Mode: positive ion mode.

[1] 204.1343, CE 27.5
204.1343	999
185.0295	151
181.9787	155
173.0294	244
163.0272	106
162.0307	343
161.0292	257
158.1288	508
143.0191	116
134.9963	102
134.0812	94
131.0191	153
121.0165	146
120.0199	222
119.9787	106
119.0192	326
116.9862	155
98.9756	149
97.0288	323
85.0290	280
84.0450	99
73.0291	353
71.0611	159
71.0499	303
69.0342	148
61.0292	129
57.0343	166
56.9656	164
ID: Ion formula probably C8H18N3O3+. This spectrum alone may not be enough to confirm it.

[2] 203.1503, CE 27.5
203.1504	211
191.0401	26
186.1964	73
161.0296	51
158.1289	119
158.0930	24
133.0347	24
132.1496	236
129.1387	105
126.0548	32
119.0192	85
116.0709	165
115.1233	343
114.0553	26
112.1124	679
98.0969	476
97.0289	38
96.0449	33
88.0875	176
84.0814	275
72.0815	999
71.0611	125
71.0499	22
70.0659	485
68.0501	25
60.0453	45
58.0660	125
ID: Ion C8H19N4O2+, likely [M+H]+ of C8H18N4O2; structure open.
Peaks: 203.1504 C8H19N4O2+ precursor; 158.1289 C7H16N3O+ (loss of CH3NO); 132.1496 C6H18N3+ (loss of C2HNO2); 129.1387 C7H17N2+ (loss of CH2N2O2); 116.0709 C5H10NO2+ (loss of C3H9N3); 115.1233 C6H15N2+ (loss of C2H4N2O2); 112.1124 C7H14N+ (loss of CH5N3O2); 98.0969 C6H12N+ (loss of C2H7N3O2); 88.0875 C3H10N3+ (loss of C5H9NO2); 84.0814 C5H10N+ (loss of C3H9N3O2); 72.0815 C4H10N+ (loss of C4H9N3O2); 71.0611 C3H7N2+ (loss of C5H12N2O2); 70.0659 C4H8N+ (loss of C4H11N3O2); 60.0453 C2H6NO+ (loss of C6H13N3O); 58.0660 C3H8N+ (loss of C5H11N3O2)
Ranked candidates for C8H18N4O2 [M+H]+: Symmetric dimethylarginine, CN=C(NC)NCCCC(N)C(=O)O: 22%; none of these: 78%

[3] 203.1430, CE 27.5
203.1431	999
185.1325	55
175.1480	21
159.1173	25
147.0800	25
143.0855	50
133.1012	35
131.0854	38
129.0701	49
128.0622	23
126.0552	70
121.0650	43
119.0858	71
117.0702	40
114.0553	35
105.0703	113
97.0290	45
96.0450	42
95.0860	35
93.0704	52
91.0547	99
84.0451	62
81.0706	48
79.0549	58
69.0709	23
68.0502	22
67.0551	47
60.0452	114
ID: The ion is C14H19O+.
Peaks: 203.1431 C14H19O+ precursor; 185.1325 C14H17+ (loss of H2O); 175.1480 C13H19+ (loss of CO); 159.1173 C12H15+ (loss of C2H4O); 147.0800 C10H11O+ (loss of C4H8); 143.0855 C11H11+ (loss of C3H8O); 133.1012 C10H13+ (loss of C4H6O); 131.0854 C10H11+ (loss of C4H8O); 129.0701 C10H9+ (loss of C4H10O); 121.0650 C8H9O+ (loss of C6H10); 119.0858 C9H11+ (loss of C5H8O); 117.0702 C9H9+ (loss of C5H10O); 105.0703 C8H9+ (loss of C6H10O); 95.0860 C7H11+ (loss of C7H8O); 93.0704 C7H9+ (loss of C7H10O); 91.0547 C7H7+ (loss of C7H12O); 81.0706 C6H9+ (loss of C8H10O); 79.0549 C6H7+ (loss of C8H12O); 69.0709 C5H9+ (loss of C9H10O); 67.0551 C5H7+ (loss of C9H12O)

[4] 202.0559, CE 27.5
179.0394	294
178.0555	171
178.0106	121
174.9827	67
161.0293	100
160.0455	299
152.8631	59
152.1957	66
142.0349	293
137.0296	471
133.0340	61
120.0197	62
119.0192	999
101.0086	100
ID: Precursor loses C2H2O to 160.0455, C2H4O2 to 142.0349. No confident formula. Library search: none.

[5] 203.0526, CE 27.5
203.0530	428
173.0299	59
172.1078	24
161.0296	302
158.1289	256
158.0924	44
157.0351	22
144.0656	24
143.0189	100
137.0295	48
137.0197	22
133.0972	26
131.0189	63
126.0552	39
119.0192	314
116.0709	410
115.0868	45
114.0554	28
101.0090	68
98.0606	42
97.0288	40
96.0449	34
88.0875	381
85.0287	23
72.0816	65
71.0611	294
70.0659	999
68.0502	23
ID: No confident formula. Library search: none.

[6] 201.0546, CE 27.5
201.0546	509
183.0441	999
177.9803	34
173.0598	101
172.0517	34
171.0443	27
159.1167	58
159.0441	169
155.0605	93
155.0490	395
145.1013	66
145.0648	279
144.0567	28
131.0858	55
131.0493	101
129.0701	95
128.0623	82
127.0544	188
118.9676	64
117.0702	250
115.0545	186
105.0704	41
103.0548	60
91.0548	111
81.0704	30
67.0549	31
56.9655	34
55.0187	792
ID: Ion C12H9O3+, likely [M+H]+ of C12H8O3; structure open.
Peaks: 201.0546 C12H9O3+ precursor; 183.0441 C12H7O2+ (loss of H2O); 173.0598 C11H9O2+ (loss of CO); 159.0441 C10H7O2+ (loss of C2H2O); 155.0490 C11H7O+ (loss of CH2O2); 145.0648 C10H9O+ (loss of C2O2); 131.0493 C9H7O+ (loss of C3H2O2); 129.0701 C10H9+ (loss of C2O3); 127.0544 C10H7+ (loss of C2H2O3); 117.0702 C9H9+ (loss of C3O3); 115.0545 C9H7+ (loss of C3H2O3); 103.0548 C8H7+ (loss of C4H2O3); 55.0187 C3H3O+ (loss of C9H6O2)
Ranked candidates for C12H8O3 [M+H]+: O=CC=Cc1ccc2oc(=O)ccc2c1 (in silico): 5%; O=CC=Cc1ccc2ccc(=O)oc2c1 (in silico): 3%; 3-(2-oxochromen-3-yl)prop-2-enal, O=CC=Cc1cc2ccccc2oc1=O: 3%; none of these: 89%

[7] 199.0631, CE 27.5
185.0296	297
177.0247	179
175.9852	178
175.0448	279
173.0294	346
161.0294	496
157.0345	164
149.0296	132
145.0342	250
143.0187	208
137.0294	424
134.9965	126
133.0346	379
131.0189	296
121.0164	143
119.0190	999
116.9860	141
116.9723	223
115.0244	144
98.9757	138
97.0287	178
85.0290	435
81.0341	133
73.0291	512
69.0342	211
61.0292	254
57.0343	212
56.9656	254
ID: Precursor loses C6H6 to 121.0164. Small ions: 81.0341 C5H5O+. No confident formula. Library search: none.

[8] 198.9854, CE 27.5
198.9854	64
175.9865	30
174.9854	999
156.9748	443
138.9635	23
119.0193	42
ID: Reads as inorganic or metal-containing ion.

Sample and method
Species named by the depositors: Cucurbita moschata
MS platform: Q Exactive
Project: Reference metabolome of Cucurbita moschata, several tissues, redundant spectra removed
